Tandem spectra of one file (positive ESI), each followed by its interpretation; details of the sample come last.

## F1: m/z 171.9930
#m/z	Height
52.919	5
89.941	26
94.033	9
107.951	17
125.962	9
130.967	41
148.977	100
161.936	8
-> Likely inorganic or metal-containing ion. (p = 0.80). Retention time: 75 s.

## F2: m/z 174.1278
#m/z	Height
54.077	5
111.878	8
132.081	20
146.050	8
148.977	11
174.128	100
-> Likely formula C12H15N ([M+H]+, ion C12H16N+). Retention time: 323 s.

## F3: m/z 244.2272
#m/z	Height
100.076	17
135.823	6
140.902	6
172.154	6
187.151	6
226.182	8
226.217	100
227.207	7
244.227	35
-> Likely formula C14H29NO2 ([M+H]+, ion C14H30NO2+). A better scan would help confirm this. (p = 0.88). Retention time: 482 s.
Chance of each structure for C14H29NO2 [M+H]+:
  CCCCCCC(O)CCCN1CCOCC1 (in silico), p=0.10
  3-dehydrotetradecasphinganine, CCCCCCCCCCCC(=O)C(N)CO, p=0.06
  not listed, p=0.84
Peak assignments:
  m/z 244.227 precursor
  m/z 226.217 C14H28NO+
  m/z 100.076 C5H10NO+

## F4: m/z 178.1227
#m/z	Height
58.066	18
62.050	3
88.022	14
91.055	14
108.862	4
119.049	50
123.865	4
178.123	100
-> Ion formula probably C11H16NO+. The call may need more than this one scan. (p = 0.82). Retention time: 483 s.
Chance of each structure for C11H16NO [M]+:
  trimethyl(phenacyl)azanium, C[N+](C)(C)CC(=O)c1ccccc1, p=0.28
  (2-formylphenyl)methyl-trimethylazanium, C[N+](C)(C)Cc1ccccc1C=O, p=0.17
  (3-formylphenyl)methyl-trimethylazanium, C[N+](C)(C)Cc1cccc(C=O)c1, p=0.05
  [(E)-2-(4-hydroxyphenyl)ethenyl]-trimethylazanium, C[N+](C)(C)C=Cc1ccc(O)cc1, p=0.04
  not listed, p=0.46
Peak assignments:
  m/z 178.123 precursor
  m/z 119.049 C8H7O+
  m/z 91.055 C7H7+
  m/z 58.066 C3H8N+

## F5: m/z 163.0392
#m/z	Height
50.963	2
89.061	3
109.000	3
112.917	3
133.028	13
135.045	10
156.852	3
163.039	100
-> Composition C9H7O3+; not identified further. (p = 0.93). Retention time: 552 s.
Chance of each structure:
  3-hydroxy-4-methoxy-3H-2-benzofuran-1-one, COc1cccc2c1C(O)OC2=O as [M+H-H2O]+, p=0.20
  1,4-benzodioxine-5-carbaldehyde, O=Cc1cccc2c1OC=CO2 as [M+H]+, p=0.04
  3-hydroxy-1-benzofuran-6-carbaldehyde, O=Cc1ccc2c(O)coc2c1 as [M+H]+, p=0.03
  not listed, p=0.73
Peak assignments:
  m/z 163.039 precursor
  m/z 135.045 C8H7O2+
  m/z 133.028 C8H5O2+

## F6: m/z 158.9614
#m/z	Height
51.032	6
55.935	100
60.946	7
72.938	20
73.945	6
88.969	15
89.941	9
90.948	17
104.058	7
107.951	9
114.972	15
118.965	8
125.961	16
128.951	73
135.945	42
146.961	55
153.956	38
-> Likely inorganic or metal-containing ion. (p = 0.80). Retention time: 586 s.

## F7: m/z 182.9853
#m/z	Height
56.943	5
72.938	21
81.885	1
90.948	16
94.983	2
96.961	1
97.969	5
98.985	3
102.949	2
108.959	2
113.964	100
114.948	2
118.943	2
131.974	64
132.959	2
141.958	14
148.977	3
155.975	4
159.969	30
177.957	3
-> Likely inorganic or metal-containing ion. (p = 0.80). Retention time: 960 s.

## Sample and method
Acquired on: orbitrap Q-Exactive focus
Run type: blank
Dataset: 2107 absorption Pueraria montana lobata
